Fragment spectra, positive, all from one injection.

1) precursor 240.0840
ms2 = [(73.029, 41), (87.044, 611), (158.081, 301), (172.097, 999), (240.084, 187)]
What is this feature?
Formula candidates: C9H15NNaO5+ 0.09. Retention 6.3 min.

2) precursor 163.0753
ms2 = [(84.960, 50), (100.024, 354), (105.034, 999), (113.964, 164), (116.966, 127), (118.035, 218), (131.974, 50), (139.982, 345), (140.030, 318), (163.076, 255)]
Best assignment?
Composition C10H11O2+; not identified further. Retention 6.4 min.

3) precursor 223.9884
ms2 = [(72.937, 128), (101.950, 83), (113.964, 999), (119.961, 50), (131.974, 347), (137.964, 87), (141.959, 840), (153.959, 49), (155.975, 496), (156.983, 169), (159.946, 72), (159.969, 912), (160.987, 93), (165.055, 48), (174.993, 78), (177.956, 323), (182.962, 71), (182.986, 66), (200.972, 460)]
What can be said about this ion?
Reads as inorganic or metal-containing ion. Retention 6.4 min.

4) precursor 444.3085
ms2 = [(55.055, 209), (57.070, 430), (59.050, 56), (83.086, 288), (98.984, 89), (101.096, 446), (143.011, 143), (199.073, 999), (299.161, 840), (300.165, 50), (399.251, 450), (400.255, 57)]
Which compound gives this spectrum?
Likely formula C20H43O7P ([M+NH4]+, ion C20H47NO7P+). Likely class: Organic phosphoric acids and derivatives. Retention 6.5 min.
Peak formulas, by exact mass: 55.055: C4H7+; 57.070: C4H9+; 59.050: C3H7O+; 83.086: C6H11+; 98.984: H4O4P+; 101.096: C6H13O+; 143.011: C2H8O5P+; 199.073: C6H16O5P+; 299.161: C12H28O6P+ (loss of C8H19NO); 399.251: C18H40O7P+ (loss of C2H7N)

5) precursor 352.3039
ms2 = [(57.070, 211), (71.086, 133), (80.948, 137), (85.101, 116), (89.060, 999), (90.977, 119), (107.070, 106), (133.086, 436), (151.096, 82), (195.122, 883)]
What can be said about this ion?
[M+NH4]+ of C18H38O5; a weak lead is 2-[2-[2-(2-decoxyethoxy)ethoxy]ethoxy]ethanol, CCCCCCCCCCOCCOCCOCCOCCO or something close to it. Likely class: Organooxygen compounds. A better scan would help confirm this. Retention 6.2 min.
Peak formulas, by exact mass: 57.070: C4H9+; 71.086: C5H11+; 85.101: C6H13+; 107.070: C4H11O3+; 151.096: C6H15O4+; 195.122: C8H19O5+ (loss of C10H23N)
Possible structures for C18H38O5 [M+NH4]+ (probability): 2-[2-[2-(2-decoxyethoxy)ethoxy]ethoxy]ethanol, CCCCCCCCCCOCCOCCOCCOCCO, p=56%; 2-[2-[2-[2-(8-methylnonoxy)ethoxy]ethoxy]ethoxy]ethanol, CC(C)CCCCCCCOCCOCCOCCOCCO, p=6%; none of these, p=38%

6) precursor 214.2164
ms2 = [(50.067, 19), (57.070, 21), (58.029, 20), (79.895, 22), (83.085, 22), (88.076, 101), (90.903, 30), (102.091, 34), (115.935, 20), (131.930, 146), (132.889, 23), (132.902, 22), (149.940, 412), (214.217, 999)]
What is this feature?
Tentative composition C13H28NO+. Retention 6.2 min.

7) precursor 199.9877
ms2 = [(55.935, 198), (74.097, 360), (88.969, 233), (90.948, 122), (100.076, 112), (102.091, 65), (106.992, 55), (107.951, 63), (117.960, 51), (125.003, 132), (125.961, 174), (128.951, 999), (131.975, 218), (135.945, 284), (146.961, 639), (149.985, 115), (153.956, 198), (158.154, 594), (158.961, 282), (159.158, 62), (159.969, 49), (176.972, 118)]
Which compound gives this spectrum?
Reads as inorganic or metal-containing ion. Retention 6.4 min.

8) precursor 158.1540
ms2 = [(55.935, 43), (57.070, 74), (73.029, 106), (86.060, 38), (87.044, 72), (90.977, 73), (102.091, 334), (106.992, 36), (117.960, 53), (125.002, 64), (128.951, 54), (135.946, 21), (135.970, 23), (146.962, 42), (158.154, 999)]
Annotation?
Tentative composition C9H20NO+. Retention 6.4 min.

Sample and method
Acquired on: Q Exactive
Study design: Commercial baby formula products were profiled by untargeted LC-MS/MS as part of a food metabolomics project. The design is a small set of different formula products plus a solvent blank, without replicates.
This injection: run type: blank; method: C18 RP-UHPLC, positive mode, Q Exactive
Study: FOOD Project - Baby Formula
